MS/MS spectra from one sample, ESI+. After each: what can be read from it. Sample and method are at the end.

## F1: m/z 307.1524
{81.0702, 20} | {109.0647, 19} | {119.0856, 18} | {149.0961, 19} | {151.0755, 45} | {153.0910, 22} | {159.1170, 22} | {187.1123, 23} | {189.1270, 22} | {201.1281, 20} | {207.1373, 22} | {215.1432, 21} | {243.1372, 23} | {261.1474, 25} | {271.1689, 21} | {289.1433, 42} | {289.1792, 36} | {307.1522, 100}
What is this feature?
Low-mass fragments fit 159.1170 C12H15+, 119.0856 C9H11+, 81.0702 C6H9+. Formula: undetermined. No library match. Retention time: 6.5 min.

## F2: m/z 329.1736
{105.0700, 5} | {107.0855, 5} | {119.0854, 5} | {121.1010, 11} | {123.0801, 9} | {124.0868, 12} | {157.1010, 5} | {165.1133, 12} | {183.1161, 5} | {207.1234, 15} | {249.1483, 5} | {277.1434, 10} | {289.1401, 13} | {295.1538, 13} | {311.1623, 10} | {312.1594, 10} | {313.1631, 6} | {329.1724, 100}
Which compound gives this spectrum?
Low-mass fragments fit 157.1010 C12H13+, 121.1010 C9H13+, 119.0854 C9H11+, 107.0855 C8H11+, 105.0700 C8H9+. Formula: undetermined. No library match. Retention time: 6.6 min.

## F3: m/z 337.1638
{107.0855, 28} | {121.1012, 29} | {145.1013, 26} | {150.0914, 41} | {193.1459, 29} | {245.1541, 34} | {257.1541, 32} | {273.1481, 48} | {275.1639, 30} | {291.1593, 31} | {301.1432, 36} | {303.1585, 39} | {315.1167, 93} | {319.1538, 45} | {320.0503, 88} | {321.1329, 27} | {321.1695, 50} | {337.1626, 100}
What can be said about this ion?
Low-mass fragments fit 145.1013 C11H13+, 121.1012 C9H13+, 107.0855 C8H11+. Formula: undetermined. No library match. Retention time: 6.4 min.

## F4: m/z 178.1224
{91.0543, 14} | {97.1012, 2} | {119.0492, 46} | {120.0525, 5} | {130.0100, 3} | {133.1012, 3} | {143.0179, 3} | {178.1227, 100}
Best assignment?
Low-mass fragments fit 133.1012 C10H13+, 91.0543 C7H7+. Formula: undetermined. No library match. Retention time: 6.5 min.

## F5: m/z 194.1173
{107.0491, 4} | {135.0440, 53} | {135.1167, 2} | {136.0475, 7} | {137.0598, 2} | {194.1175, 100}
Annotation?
Formula: undetermined. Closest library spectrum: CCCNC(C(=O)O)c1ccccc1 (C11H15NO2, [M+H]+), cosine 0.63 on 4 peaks; too weak to name it. Retention time: 6.4 min.

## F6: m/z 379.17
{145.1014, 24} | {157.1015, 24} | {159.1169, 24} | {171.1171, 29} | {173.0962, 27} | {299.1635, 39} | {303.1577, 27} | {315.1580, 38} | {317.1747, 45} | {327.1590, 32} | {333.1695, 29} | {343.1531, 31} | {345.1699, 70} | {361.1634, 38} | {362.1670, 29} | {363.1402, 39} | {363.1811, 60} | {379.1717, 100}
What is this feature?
Low-mass fragments fit 171.1171 C13H15+, 159.1169 C12H15+, 157.1015 C12H13+, 145.1014 C11H13+. Formula: undetermined. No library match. Retention time: 6.6 min.

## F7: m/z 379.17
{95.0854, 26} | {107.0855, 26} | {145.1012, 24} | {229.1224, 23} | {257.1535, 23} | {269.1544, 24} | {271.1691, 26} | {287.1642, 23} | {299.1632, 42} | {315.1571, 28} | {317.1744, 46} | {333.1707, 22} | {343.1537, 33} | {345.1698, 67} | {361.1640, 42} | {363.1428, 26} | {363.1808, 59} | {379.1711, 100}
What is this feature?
Likely calcium adduct ion: CaC15H33NO5S+. Retention time: 6.5 min.

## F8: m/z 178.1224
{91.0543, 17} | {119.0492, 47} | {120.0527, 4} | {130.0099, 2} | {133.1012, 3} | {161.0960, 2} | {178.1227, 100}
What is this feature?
Low-mass fragments fit 133.1012 C10H13+, 91.0543 C7H7+. Formula: undetermined. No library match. Retention time: 6.4 min.

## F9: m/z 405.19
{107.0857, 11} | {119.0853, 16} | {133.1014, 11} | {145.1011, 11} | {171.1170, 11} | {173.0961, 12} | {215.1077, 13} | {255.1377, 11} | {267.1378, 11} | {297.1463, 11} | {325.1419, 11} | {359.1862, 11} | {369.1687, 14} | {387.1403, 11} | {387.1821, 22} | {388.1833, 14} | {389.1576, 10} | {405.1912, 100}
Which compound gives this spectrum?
Low-mass fragments fit 171.1170 C13H15+, 145.1011 C11H13+, 133.1014 C10H13+, 119.0853 C9H11+, 107.0857 C8H11+. Formula: undetermined. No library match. Retention time: 6.6 min.

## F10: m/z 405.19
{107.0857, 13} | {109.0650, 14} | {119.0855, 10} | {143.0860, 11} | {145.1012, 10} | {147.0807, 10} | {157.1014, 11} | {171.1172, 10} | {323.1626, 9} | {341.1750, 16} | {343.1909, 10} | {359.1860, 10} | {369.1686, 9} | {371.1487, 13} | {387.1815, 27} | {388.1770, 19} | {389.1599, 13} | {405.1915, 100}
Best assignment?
Low-mass fragments fit 171.1172 C13H15+, 157.1014 C12H13+, 145.1012 C11H13+, 143.0860 C11H11+, 119.0855 C9H11+, 109.0650 C7H9O+, 107.0857 C8H11+. Formula: undetermined. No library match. Retention time: 6.5 min.

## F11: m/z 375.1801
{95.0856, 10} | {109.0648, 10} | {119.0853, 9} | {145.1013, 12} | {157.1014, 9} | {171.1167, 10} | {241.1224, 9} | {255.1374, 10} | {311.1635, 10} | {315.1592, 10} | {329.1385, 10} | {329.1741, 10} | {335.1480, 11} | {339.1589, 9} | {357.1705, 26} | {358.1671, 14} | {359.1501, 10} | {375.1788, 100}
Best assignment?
Low-mass fragments fit 171.1167 C13H15+, 157.1014 C12H13+, 145.1013 C11H13+, 119.0853 C9H11+, 95.0856 C7H11+. Formula: undetermined. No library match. Retention time: 6.4 min.

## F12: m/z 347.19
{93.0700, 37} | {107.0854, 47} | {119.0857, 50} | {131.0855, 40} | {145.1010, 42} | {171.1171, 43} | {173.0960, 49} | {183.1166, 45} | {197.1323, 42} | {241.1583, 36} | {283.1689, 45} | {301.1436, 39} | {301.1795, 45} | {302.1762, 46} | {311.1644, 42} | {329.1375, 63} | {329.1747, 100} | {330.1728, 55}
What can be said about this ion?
Low-mass fragments fit 171.1171 C13H15+, 145.1010 C11H13+, 131.0855 C10H11+, 119.0857 C9H11+, 107.0854 C8H11+, 93.0700 C7H9+. Formula: undetermined. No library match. Retention time: 6.4 min.

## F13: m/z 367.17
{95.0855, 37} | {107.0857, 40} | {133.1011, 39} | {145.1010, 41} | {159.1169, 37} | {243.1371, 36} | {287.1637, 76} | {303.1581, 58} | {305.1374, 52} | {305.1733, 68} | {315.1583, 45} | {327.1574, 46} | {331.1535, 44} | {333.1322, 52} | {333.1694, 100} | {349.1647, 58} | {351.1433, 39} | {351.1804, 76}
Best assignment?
Likely calcium adduct ion: CaC14H33NO5S+. Retention time: 6.6 min.

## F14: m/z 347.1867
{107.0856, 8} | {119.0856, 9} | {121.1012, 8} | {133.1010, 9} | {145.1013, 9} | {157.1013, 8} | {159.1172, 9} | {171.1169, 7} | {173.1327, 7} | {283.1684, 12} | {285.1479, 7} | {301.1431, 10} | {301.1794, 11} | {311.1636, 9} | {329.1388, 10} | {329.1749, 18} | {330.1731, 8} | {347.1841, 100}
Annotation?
Low-mass fragments fit 173.1327 C13H17+, 171.1169 C13H15+, 159.1172 C12H15+, 157.1013 C12H13+, 145.1013 C11H13+, 133.1010 C10H13+, 121.1012 C9H13+, 119.0856 C9H11+, 107.0856 C8H11+. Formula: undetermined. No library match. Retention time: 6.5 min.

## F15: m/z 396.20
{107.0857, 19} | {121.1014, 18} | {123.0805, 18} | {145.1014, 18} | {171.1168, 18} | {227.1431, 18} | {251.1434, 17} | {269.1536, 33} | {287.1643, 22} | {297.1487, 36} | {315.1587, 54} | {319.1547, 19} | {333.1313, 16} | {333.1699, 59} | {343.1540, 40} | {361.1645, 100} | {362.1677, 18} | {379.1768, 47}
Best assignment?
Low-mass fragments fit 171.1168 C13H15+, 145.1014 C11H13+, 121.1014 C9H13+, 107.0857 C8H11+. Formula: undetermined. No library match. Retention time: 6.5 min.

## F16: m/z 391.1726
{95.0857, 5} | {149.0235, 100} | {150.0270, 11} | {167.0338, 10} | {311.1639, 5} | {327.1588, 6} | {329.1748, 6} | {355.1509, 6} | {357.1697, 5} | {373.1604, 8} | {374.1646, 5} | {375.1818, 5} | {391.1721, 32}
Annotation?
Formula: undetermined. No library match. Retention time: 6.4 min.

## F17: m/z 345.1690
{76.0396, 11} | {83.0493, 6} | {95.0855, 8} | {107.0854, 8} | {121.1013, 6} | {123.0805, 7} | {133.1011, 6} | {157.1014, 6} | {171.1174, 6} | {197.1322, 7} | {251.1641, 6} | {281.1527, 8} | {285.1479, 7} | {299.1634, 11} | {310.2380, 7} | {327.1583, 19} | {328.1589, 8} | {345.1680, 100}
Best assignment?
Low-mass fragments fit 171.1174 C13H15+, 157.1014 C12H13+, 133.1011 C10H13+, 121.1013 C9H13+, 107.0854 C8H11+, 95.0855 C7H11+, 76.0396 C2H6NO2+. Formula: undetermined. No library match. Retention time: 6.6 min.

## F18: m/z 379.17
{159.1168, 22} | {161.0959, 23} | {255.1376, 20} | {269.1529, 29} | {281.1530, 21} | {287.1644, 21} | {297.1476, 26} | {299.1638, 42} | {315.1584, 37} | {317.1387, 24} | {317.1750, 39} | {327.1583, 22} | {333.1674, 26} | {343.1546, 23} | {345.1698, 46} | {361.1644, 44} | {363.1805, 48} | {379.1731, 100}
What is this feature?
Likely calcium adduct ion: CaC15H33NO5S+. Retention time: 6.3 min.

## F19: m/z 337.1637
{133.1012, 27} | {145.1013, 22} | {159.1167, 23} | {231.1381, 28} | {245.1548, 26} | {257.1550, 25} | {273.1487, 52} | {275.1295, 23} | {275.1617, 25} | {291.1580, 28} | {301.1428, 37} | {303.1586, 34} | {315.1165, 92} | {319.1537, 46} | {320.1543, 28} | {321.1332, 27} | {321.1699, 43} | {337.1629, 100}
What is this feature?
Low-mass fragments fit 159.1167 C12H15+, 145.1013 C11H13+, 133.1012 C10H13+. Formula: undetermined. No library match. Retention time: 6.3 min.

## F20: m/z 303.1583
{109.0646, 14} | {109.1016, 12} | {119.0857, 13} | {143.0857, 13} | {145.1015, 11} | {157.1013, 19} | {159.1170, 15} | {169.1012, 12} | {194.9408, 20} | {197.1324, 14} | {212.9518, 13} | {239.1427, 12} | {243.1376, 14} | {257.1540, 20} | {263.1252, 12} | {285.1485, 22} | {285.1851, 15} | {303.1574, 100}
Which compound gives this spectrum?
Low-mass fragments fit 169.1012 C13H13+, 159.1170 C12H15+, 157.1013 C12H13+, 145.1015 C11H13+, 143.0857 C11H11+, 119.0857 C9H11+, 109.1016 C8H13+. Formula: undetermined. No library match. Retention time: 6.6 min.

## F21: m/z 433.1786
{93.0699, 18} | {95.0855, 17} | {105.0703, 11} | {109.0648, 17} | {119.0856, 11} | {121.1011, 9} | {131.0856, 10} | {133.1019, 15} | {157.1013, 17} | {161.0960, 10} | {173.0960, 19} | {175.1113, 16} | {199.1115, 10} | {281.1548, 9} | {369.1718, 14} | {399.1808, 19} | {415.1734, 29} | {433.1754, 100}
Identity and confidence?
Low-mass fragments fit 157.1013 C12H13+, 133.1019 C10H13+, 131.0856 C10H11+, 121.1011 C9H13+, 119.0856 C9H11+, 105.0703 C8H9+, 95.0855 C7H11+, 93.0699 C7H9+. Formula: undetermined. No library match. Retention time: 6.5 min.

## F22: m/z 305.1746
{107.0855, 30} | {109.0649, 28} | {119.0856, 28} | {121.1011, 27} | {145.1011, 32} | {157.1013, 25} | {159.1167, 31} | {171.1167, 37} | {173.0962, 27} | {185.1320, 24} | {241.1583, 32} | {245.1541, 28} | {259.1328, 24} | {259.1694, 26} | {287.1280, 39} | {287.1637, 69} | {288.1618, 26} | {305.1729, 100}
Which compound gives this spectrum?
Low-mass fragments fit 171.1167 C13H15+, 159.1167 C12H15+, 157.1013 C12H13+, 145.1011 C11H13+, 121.1011 C9H13+, 119.0856 C9H11+, 107.0855 C8H11+. Formula: undetermined. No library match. Retention time: 6.6 min.

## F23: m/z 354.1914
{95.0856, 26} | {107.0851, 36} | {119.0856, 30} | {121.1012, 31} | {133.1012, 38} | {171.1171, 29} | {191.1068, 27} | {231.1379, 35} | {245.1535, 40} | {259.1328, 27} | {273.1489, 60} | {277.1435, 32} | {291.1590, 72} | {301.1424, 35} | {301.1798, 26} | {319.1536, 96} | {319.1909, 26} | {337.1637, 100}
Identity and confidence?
Low-mass fragments fit 171.1171 C13H15+, 133.1012 C10H13+, 121.1012 C9H13+, 119.0856 C9H11+, 107.0851 C8H11+, 95.0856 C7H11+. Formula: undetermined. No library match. Retention time: 6.4 min.

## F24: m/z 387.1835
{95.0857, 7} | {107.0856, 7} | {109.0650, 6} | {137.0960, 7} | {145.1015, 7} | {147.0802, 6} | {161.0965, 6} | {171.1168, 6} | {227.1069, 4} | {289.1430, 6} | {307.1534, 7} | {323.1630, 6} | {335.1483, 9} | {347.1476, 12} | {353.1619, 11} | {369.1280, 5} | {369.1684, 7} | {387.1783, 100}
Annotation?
Low-mass fragments fit 171.1168 C13H15+, 145.1015 C11H13+, 107.0856 C8H11+, 95.0857 C7H11+. Formula: undetermined. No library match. Retention time: 6.4 min.

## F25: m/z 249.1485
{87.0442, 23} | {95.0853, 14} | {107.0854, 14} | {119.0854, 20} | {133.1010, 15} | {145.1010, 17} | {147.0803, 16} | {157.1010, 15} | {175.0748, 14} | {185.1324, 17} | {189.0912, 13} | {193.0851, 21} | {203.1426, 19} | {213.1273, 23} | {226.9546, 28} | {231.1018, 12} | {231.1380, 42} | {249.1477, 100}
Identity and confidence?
Low-mass fragments fit 157.1010 C12H13+, 145.1010 C11H13+, 133.1010 C10H13+, 119.0854 C9H11+, 107.0854 C8H11+, 95.0853 C7H11+, 87.0442 C4H7O2+. Formula: undetermined. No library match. Retention time: 6.6 min.

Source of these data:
Source given for the study: environmental samples
Mass spectrometer: Q Exactive
Preparation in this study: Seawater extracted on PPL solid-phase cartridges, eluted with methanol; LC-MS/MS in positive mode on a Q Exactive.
Extract: PPL solid-phase extraction
Material: seawater dissolved organic matter
Method: positive mode
Study: Marine DOM Hawaii K-Bay Survey
